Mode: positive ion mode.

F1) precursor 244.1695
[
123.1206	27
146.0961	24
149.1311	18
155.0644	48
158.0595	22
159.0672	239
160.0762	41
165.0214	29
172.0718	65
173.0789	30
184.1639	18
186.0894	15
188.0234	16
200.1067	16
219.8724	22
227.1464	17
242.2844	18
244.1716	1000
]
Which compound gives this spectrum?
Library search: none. Tentative formulas, best first: C16H22NO+, score 0.56. If right, neutral C16H21NO, [M+H]+. Under C16H22NO+: peaks explained: 200.1067 C13H14NO+, 160.0762 C10H10NO+, 158.0595 C10H8NO+, 146.0961 C10H12N+. Retention 4.7 min.

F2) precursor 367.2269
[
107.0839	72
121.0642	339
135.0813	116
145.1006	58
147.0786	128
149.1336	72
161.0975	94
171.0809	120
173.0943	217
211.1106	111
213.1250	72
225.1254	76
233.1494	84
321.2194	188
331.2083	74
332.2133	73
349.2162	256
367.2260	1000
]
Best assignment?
Composition C24H31O3+; not identified further. This scan alone may not settle the call. Retention 4.7 min.

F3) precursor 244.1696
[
86.0939	7
107.1333	8
110.9759	6
111.0800	7 (C7H11O+)
159.0678	148 (C10H9NO+•)
160.0668	14
162.0590	7
172.0775	66
173.0827	43 (C11H11NO+•)
198.1856	8
199.1450	6
211.0491	8
213.1092	5
220.8871	9
225.1792	7
232.1250	8
240.1174	8
244.1699	1000 (C16H22NO+ precursor)
]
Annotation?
Tentatively HHQ, CCCCCCCc1cc(=O)c2ccccc2[nH]1 (C16H21NO, [M+H]+). Class: Quinolines and derivatives. This scan alone may not settle the call. (p = 0.67). Retention 4.7 min.
Chance of each structure for C16H21NO [M+H]+: 0.67 HHQ, CCCCCCCc1cc(=O)c2ccccc2[nH]1 | 0.13 2-(5-methylhexyl)-1H-quinolin-4-one, CC(C)CCCCc1cc(=O)c2ccccc2[nH]1 | 0.20 something else

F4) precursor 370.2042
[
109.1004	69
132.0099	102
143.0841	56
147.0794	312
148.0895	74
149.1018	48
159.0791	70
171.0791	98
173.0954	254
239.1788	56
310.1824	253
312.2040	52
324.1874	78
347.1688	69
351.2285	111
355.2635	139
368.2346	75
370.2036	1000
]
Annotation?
Best ion formula, uncertain: C19H32NO4S+. This scan alone may not settle the call. Retention 4.8 min.

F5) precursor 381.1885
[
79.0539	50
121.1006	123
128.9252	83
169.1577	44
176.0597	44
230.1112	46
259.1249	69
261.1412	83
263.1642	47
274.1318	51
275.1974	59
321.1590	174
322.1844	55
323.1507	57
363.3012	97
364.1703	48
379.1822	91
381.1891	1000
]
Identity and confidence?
Best ion formula, uncertain: C18H30NaO7+. This scan alone may not settle the call. Retention 4.8 min.

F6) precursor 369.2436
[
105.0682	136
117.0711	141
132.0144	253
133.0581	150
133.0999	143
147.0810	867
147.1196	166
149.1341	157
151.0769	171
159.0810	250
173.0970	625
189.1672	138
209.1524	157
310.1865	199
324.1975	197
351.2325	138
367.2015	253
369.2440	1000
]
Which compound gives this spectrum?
Best ion formula, uncertain: C24H33O3+. Retention 4.8 min.

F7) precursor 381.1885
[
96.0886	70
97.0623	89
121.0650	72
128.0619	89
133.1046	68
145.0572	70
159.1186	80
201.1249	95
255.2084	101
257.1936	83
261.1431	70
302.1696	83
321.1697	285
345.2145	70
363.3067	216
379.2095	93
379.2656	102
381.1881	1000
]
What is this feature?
Best ion formula, uncertain: C18H30NaO7+. Retention 4.8 min.

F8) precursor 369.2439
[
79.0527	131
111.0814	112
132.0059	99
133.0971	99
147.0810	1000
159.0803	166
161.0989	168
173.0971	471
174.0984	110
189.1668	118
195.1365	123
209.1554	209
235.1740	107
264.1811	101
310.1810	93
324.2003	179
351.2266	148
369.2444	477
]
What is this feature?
Composition C24H33O3+; not identified further. This scan alone may not settle the call. Retention 4.8 min.

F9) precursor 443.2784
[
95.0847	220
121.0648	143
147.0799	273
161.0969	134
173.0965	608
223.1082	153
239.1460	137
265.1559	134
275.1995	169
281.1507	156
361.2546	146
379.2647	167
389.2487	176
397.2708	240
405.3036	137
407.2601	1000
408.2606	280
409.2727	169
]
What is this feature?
Composition C27H39O5+; not identified further. Retention 4.8 min.

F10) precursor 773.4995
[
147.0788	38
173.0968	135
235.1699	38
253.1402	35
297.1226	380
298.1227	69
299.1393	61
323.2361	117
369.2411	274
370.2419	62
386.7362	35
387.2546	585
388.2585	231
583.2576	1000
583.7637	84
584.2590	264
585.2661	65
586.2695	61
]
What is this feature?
Composition C48H69O8+; not identified further. Some main peaks are unassigned, so the spectrum may be mixed. Retention 4.9 min.

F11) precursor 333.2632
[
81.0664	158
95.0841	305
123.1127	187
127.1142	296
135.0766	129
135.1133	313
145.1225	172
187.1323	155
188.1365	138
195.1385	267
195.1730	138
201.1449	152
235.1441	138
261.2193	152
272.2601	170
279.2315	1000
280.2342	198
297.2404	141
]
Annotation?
Likely formula C18H36O5 ([M+H]+, ion C18H37O5+). Some main peaks are unassigned, so the spectrum may be mixed. Retention 4.9 min.

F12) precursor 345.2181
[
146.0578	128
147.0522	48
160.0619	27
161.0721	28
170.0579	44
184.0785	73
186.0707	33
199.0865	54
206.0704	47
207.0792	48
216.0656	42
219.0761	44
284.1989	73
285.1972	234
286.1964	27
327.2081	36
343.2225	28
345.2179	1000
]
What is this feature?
Best ion formula, uncertain: C20H29N2O3+. This scan alone may not settle the call. Retention 4.9 min.

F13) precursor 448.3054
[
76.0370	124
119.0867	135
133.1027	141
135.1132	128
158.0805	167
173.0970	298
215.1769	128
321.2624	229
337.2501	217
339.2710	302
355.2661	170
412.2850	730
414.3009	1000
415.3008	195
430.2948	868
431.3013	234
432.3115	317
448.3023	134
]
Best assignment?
Composition C26H42NO5+; not identified further. Retention 4.9 min.

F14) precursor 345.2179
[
146.0591	67 (C9H8NO+)
147.0556	39 (C8H7N2O+)
160.0643	30
161.0712	22 (C9H9N2O+)
170.0578	27
172.0372	40
173.0728	22
184.0721	38
185.0719	39
199.0867	27 (C12H11N2O+)
206.0677	35 (C10H10N2O3+•)
207.0794	21
216.0636	36
219.0771	105 (C11H11N2O3+)
284.2007	98 (C19H26NO+)
285.1974	165 (C18H25N2O+)
286.2007	27
345.2163	1000 (C20H29N2O3+ precursor)
]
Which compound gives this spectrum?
Likely formula C20H28N2O3 ([M+H]+, ion C20H29N2O3+). (p = 0.82). Retention 4.9 min.

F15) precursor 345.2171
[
118.0648	24 (C8H8N+)
146.0605	107 (C9H8NO+)
147.0564	45
170.0607	47 (C11H8NO+)
172.0370	36
173.0676	41
184.0774	47
187.0857	37 (C11H11N2O+)
198.0865	29
199.0865	35 (C12H11N2O+)
206.0708	74
207.0765	44 (C10H11N2O3+)
216.0673	31
219.0746	64 (C11H11N2O3+)
284.1995	138 (C19H26NO+)
285.1958	316 (C18H25N2O+)
286.1979	46
345.2178	1000 (C20H29N2O3+ precursor)
]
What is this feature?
Likely formula C20H28N2O3 ([M+H]+, ion C20H29N2O3+). (p = 0.83). Retention 4.9 min.

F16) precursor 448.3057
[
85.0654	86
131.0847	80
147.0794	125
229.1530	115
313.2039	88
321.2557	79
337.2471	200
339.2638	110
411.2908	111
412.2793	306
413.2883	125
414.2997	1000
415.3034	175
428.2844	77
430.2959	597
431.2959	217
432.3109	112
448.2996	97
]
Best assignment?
Composition C26H42NO5+; not identified further. Retention 4.9 min.

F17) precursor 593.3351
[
124.0739	133 (C5H8N4+•)
164.0673	167
180.1026	868 (C10H14NO2+)
181.1040	171
265.1327	92 (C17H17N2O+)
269.1951	73 (C13H25N4O2+)
291.1715	132
303.1704	1000 (C17H23N2O3+)
304.1709	91
343.1643	137 (C19H23N2O4+)
344.1707	84
468.2541	150 (C31H34NO3+)
469.2530	87
555.2575	75
571.2634	109
590.3743	89
591.3578	85
593.3294	378 (C33H45N4O6+ precursor)
]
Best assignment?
Likely formula C33H44N4O6 ([M+H]+, ion C33H45N4O6+). Class: Tetrapyrroles and derivatives. (p = 0.89). Retention 4.9 min.
Chance of each structure for C33H44N4O6 [M+H]+: 0.47 Urobilinogen, CCC1=C(C)C(Cc2[nH]c(Cc3[nH]c(CC4NC(=O)C(C)=C4CC)c(C)c3CCC(=O)O)c(CCC(=O)O)c2C)NC1=O | 0.06 CCC1=C(C)C(Cc2[nH]c(Cc3[nH]c(CC4NC(=O)C(CC)=C4C)c(C)c3CCC(=O)O)c(CCC(=O)O)c2C)NC1=O | 0.03 C=CC1=C(O)NC(Cc2[nH]c(Cc3[nH]c(C=C4NC(=O)C(C)C4CC)c(C)c3CCC(=O)O)c(CCC(=O)O)c2C)C1C | 0.03 CCC1=C(C)C(Cc2[nH]c(Cc3[nH]c(C=C4NC(=O)C(C)C4CC)c(C)c3CCC(=O)O)c(CCC(=O)O)c2C)NC1=O | 0.41 something else

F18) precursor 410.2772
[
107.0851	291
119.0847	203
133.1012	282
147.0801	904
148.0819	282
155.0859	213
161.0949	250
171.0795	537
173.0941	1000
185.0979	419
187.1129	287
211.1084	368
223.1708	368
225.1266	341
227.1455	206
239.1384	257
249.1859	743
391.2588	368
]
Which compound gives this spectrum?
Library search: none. No confident formula. Fragments with one fitting formula: 155.0859 C12H11+, 133.1012 C10H13+, 119.0847 C9H11+, 107.0851 C8H11+. Retention 5.0 min.

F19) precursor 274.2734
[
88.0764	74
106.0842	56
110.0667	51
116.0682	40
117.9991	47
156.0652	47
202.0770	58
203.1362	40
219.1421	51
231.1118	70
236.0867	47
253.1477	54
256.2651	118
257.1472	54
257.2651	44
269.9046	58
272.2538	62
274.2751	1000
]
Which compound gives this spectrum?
Composition C16H36NO2+; not identified further. Retention 5.0 min.

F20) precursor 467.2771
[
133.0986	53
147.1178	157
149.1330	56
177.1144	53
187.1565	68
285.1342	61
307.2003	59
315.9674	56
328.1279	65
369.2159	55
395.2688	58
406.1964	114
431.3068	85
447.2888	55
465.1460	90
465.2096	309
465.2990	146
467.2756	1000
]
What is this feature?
Composition C27H40NaO5+; not identified further. This ion alone may not settle the call. Retention 5.0 min.

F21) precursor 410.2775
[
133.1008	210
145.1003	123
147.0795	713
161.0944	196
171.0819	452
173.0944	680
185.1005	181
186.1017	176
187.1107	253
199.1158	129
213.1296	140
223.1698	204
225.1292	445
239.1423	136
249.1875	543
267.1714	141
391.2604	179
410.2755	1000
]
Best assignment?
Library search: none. No confident formula. Fragments with one fitting formula: 145.1003 C11H13+, 133.1008 C10H13+. Retention 5.0 min.

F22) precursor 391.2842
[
97.0628	206
109.0631	133
147.1154	198
159.1139	143
161.1321	193 (C12H17+)
215.1786	162 (C16H23+)
309.2556	246 (C23H33+)
327.2679	355 (C23H35O+)
335.2379	136
337.2523	150 (C24H33O+)
353.2479	160
355.2617	792 (C24H35O2+)
356.2682	148 (C24H36O2+•)
371.2594	166
373.2714	913 (C24H37O3+)
374.2788	191 (C24H38O3+•)
389.2682	1000
391.2826	489 (C24H39O4+ precursor)
]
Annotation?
Composition C24H39O4+; not identified further. Class: Steroids and steroid derivatives. (p = 1.00). Retention 5.0 min.

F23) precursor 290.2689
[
88.0745	21 (C4H10NO+)
118.0863	36 (C5H12NO2+)
122.0817	45 (C4H12NO3+)
135.0436	39
135.1138	22
151.1441	23
163.1313	26
163.1485	22
169.1604	42
173.1301	22
229.1144	31
239.1261	30
242.2481	350 (C15H32NO+)
247.1418	22
252.9230	22
263.0843	22
269.1077	31
290.2696	1000 (C16H36NO3+ precursor)
]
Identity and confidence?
Best ion formula, uncertain: C16H36NO3+. (p = 0.67). Retention 5.0 min.

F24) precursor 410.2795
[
147.0784	1000 (C8H9N3+•)
158.0683	146
159.0795	206 (C11H11O+)
171.0810	531 (C12H11O+)
171.1359	655
172.0828	184
173.0971	740
175.1518	287
187.1121	206 (C13H15O+)
235.1678	141 (C15H23O2+)
239.1410	168
249.1841	406 (C16H25O2+)
250.1924	233
263.1991	287 (C17H27O2+)
373.2702	238
391.2711	173
408.2225	285
410.2842	890 (C25H36N3O2+ precursor)
]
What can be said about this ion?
Best ion formula, uncertain: C25H36N3O2+. (p = 0.68). Retention 5.0 min.

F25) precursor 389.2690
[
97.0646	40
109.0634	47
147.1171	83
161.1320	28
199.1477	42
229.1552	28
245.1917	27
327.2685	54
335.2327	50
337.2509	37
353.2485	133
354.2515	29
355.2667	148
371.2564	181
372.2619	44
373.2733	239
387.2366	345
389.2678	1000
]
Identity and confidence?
Likely formula C24H36O4 ([M+H]+, ion C24H37O4+). Retention 5.0 min.

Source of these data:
Source: Homo sapiens
Instrument: maXis
Study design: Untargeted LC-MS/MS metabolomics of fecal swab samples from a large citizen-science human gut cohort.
Material: feces
Extract: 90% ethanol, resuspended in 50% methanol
Project: AmericanGut3K dataset
Repository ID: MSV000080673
